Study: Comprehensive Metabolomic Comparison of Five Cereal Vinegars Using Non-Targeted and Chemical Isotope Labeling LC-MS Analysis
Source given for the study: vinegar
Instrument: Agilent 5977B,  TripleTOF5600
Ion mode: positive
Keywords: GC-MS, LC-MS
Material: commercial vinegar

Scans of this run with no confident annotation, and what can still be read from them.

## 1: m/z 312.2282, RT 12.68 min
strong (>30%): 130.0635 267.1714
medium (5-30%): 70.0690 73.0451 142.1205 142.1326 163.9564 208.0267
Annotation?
Neutral losses: C2H7N to 267.1714. Ranked ion formulas (unconfirmed): C16H30N3O3+ 0.09.

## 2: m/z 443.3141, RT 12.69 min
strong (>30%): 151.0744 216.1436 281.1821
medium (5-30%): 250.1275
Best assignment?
Ion formula probably C22H41N4O5+. The selected precursor is its M+2 isotope peak.

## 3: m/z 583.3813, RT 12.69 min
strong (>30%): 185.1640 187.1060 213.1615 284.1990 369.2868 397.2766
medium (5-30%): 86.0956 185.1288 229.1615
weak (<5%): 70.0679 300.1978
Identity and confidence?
Tentatively CC(C)CC(NC(=O)C(C)NC(=O)C1CCCN1C(=O)C(CC(C)C)NC(=O)C(N)C(C)C)C(=O)NC(C)C(=O)O or a related isomer (C28H50N6O7, [M+H]+).
Fragment ions: m/z 86.0956 C5H12N+ | m/z 185.1288 C9H17N2O2+ | m/z 300.1978 C19H26NO2+ | m/z 369.2868 C19H37N4O3+

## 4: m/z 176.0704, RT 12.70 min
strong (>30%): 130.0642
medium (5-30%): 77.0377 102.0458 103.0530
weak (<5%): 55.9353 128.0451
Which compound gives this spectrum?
Ion formula probably C10H10NO2+. This spectrum alone may not be enough to confirm it.

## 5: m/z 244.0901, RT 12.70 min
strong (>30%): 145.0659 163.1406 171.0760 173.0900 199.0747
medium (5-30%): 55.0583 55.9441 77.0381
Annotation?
Low-mass fragments fit 77.0381 C6H5+.

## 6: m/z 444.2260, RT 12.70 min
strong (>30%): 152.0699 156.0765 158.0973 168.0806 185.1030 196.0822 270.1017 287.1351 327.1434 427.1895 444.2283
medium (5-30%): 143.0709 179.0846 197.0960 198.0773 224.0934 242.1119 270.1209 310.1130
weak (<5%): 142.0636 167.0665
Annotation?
Low-mass fragments fit 158.0973 C11H12N+, 156.0765 C6H10N3O2+, 143.0709 C7H11O3+.

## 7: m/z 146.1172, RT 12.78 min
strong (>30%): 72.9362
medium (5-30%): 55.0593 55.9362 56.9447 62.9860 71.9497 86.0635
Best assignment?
Ion formula probably C7H16NO2+. Some main peaks are unassigned, so the spectrum may be mixed.

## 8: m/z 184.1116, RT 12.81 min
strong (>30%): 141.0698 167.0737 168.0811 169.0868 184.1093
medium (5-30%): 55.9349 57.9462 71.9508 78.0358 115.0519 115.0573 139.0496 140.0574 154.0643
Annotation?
Low-mass fragments fit 141.0698 C11H9+.

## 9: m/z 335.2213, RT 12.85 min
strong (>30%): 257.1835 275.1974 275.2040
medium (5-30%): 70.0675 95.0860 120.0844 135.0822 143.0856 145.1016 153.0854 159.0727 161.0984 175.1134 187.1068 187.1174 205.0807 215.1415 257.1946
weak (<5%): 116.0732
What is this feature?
Ion formula probably C20H31O4+. Some main peaks are unassigned, so the spectrum may be mixed.

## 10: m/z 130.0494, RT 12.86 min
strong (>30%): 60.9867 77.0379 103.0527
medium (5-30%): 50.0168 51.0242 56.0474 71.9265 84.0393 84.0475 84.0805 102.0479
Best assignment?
Composition C5H8NO3+; not identified further. Some main peaks are unassigned, so the spectrum may be mixed.

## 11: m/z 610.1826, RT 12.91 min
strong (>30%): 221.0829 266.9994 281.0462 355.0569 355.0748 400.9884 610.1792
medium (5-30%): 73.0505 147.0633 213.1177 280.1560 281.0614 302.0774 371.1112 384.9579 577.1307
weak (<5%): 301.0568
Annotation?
Reads as siloxane background ion.

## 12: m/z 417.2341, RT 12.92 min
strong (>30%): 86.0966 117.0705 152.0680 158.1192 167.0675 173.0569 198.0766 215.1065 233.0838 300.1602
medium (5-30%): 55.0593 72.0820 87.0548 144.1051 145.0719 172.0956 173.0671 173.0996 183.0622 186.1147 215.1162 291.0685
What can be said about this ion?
Low-mass fragments fit 117.0705 C9H9+, 87.0548 C3H7N2O+, 86.0966 C5H12N+.

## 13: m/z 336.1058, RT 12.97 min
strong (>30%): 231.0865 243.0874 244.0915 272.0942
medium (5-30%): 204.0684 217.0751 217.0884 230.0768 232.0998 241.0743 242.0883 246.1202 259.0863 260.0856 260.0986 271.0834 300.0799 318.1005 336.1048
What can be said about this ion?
Composition C19H15N2O4+; not identified further. The selected precursor is its M+1 isotope peak.

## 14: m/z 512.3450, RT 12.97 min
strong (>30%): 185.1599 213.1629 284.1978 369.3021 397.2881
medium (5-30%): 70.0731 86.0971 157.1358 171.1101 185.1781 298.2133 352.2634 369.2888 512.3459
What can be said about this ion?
Ion C25H46N5O6+, likely [M+H]+ of C25H45N5O6; structure open. Class: Polypeptides. This scan alone may not settle the call.
Fragment ions: m/z 86.0971 C5H12N+ | m/z 284.1978 C14H26N3O3+ | m/z 298.2133 C15H28N3O3+ | m/z 512.3459 C25H46N5O6+ precursor

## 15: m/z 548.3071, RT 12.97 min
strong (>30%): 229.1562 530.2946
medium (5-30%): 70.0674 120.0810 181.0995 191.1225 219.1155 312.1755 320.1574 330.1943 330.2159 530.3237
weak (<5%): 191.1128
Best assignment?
Ion C27H42N5O7+, likely [M+H]+ of C27H41N5O7; structure open. This scan alone may not settle the call.
Fragment ions: m/z 120.0810 C8H10N+ | m/z 229.1562 C11H21N2O3+ | m/z 312.1755 C11H26N3O7+ | m/z 320.1574 C11H22N5O6+
